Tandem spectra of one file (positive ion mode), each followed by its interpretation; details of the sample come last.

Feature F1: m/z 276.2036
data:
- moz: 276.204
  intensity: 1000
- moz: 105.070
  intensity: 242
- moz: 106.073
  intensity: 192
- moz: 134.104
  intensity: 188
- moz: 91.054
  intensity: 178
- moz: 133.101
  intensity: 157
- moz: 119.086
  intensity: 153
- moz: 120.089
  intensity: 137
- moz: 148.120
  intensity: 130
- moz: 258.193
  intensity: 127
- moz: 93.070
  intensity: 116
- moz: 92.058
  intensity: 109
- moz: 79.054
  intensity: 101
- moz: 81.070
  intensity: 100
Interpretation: Ion formula probably C18H27O2+. What was isolated is the M+1 isotope of that ion. Elutes at 748 s.

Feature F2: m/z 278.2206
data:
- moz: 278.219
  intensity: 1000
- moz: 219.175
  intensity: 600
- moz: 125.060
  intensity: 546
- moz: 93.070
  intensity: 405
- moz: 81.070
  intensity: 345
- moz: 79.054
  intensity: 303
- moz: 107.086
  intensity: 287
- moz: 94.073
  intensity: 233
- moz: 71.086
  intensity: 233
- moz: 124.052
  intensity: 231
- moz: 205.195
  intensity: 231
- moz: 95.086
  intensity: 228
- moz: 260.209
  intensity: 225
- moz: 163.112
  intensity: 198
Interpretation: Ion formula probably C18H29O2+. What was isolated is the M+1 isotope of that ion. Elutes at 742 s.

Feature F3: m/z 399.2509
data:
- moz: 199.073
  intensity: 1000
  label: "C6H16O5P+"
- moz: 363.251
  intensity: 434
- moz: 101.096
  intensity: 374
  label: "C6H13O+ (*CCOCCCC)"
- moz: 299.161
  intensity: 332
  label: "C12H28O6P+ (*OP(=O)(OCCOCCCC)OCCOCCCC)"
- moz: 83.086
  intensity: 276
  label: "C6H11+"
- moz: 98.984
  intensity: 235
  label: "H4O4P+"
- moz: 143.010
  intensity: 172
  label: "C2H8O5P+"
- moz: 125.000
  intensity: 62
  label: "C2H6O4P+"
- moz: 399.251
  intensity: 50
  label: "C18H40O7P+ precursor"
- moz: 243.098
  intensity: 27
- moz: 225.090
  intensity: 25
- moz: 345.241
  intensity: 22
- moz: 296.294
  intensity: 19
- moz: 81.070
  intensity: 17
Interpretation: [M+H]+ of C18H39O7P, probably Tri(butoxyethyl)phosphate, CCCCOCCOP(=O)(OCCOCCCC)OCCOCCCC. Elutes at 743 s.
Ranked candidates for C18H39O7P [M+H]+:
Tri(butoxyethyl)phosphate, CCCCOCCOP(=O)(OCCOCCCC)OCCOCCCC: 0.88
something else: 0.12

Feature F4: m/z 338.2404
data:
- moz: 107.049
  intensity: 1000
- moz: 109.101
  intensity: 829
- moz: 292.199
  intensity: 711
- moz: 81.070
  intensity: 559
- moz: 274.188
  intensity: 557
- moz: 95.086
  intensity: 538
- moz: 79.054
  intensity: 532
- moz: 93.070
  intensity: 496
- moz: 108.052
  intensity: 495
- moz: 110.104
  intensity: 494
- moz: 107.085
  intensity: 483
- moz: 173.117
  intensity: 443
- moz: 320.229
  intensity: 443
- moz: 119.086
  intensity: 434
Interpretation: C20H33O4+; most likely C20H32O4 as [M+H]+. No structure assigned. What was isolated is the M+1 isotope of that ion. Elutes at 749 s.

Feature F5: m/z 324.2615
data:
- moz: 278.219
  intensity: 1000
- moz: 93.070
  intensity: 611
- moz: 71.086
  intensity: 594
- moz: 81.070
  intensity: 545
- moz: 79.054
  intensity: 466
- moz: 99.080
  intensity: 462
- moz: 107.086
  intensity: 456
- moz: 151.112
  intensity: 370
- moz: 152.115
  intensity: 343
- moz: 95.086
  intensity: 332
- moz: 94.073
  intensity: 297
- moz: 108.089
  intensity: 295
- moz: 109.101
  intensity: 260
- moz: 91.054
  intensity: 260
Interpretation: Ion formula probably C20H35O3+. What was isolated is the M+1 isotope of that ion. Elutes at 742 s.

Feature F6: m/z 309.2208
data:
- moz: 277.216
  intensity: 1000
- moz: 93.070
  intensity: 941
  label: "C7H9+"
- moz: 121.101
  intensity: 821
  label: "C9H13+ (C13H16O lost)"
- moz: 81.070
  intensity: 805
  label: "C6H9+"
- moz: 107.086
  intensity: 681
  label: "C8H11+"
- moz: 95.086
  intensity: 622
  label: "C7H11+"
- moz: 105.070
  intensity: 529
  label: "C8H9+"
- moz: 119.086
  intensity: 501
  label: "C9H11+ (C13H18O lost)"
- moz: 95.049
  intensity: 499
  label: "C6H7O+"
- moz: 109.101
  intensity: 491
  label: "C8H13+"
- moz: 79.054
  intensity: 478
  label: "C6H7+"
- moz: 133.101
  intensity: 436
  label: "C10H13+ (C12H16O lost)"
- moz: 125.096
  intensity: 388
  label: "C8H13O+ (C14H16 lost)"
- moz: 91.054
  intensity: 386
  label: "C7H7+"
Interpretation: Composition C22H29O+; not identified further. A better scan would help confirm this. Elutes at 748 s.
Ranked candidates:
CC(C=CC=C(C)C=CC1C(C)=CC(O)CC1(C)C)=CC=CC=O as [M+H-H2O]+: 0.15
CC(C=CC=C(C)C=CC=CC1=C(C)C=CCC1(C)C)=CC=O as [M+H]+: 0.09
2,6,11,15-tetramethyloctadeca-2,4,6,8,10,12,14,16-octaenal, CC=CC(C)=CC=CC(C)=CC=CC=C(C)C=CC=C(C)C=O as [M+H]+: 0.03
something else: 0.73

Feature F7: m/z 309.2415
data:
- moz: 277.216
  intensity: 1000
  label: "C18H29O2+ (CH4O lost)"
- moz: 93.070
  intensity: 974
  label: "C7H9+"
- moz: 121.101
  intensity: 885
  label: "C9H13+ (C10H20O3 lost)"
- moz: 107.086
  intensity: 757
  label: "C8H11+"
- moz: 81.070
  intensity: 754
  label: "C6H9+"
- moz: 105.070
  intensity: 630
  label: "C8H9+"
- moz: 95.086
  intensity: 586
  label: "C7H11+"
- moz: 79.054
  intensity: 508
  label: "C6H7+"
- moz: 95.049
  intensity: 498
  label: "C6H7O+"
- moz: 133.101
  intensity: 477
  label: "C10H13+ (C9H20O3 lost)"
- moz: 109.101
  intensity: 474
  label: "C8H13+"
- moz: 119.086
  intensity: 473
  label: "C9H11+ (C10H22O3 lost)"
- moz: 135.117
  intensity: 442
  label: "C10H15+ (C9H18O3 lost)"
- moz: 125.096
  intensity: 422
  label: "C8H13O+ (C11H20O2 lost)"
Interpretation: Probably FA 18:3;O methyl ester, C19H32O3, as [M+H]+. Elutes at 748 s.

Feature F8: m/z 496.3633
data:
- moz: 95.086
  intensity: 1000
  label: "C7H11+"
- moz: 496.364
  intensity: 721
  label: "C28H50NO6+ precursor"
- moz: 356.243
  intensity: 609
  label: "C19H34NO5+ (C9H16O lost)"
- moz: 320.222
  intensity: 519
  label: "C19H30NO3+ (C9H20O3 lost)"
- moz: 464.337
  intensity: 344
  label: "C27H46NO5+ (CH4O lost)"
- moz: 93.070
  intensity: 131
  label: "C7H9+"
- moz: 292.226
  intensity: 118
  label: "C18H30NO2+"
- moz: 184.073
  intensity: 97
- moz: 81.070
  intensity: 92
  label: "C6H9+"
- moz: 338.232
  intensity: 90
  label: "C19H32NO4+ (C9H18O2 lost)"
- moz: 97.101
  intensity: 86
  label: "C7H13+"
- moz: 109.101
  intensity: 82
  label: "C8H13+"
- moz: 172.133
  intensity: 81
  label: "C9H18NO2+"
- moz: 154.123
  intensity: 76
  label: "C9H16NO+"
Interpretation: Ion formula probably C28H50NO6+. Elutes at 742 s.

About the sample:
Species: Solanum lycopersicum
MS platform: Q Exactive
Method: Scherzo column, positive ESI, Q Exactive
Material: Seedling
Extract: methanol-water (1:1)
Time: 48h
Title: Tomato Endophyte Positive Mode
Keywords: Tomato, Endophyte
Accession: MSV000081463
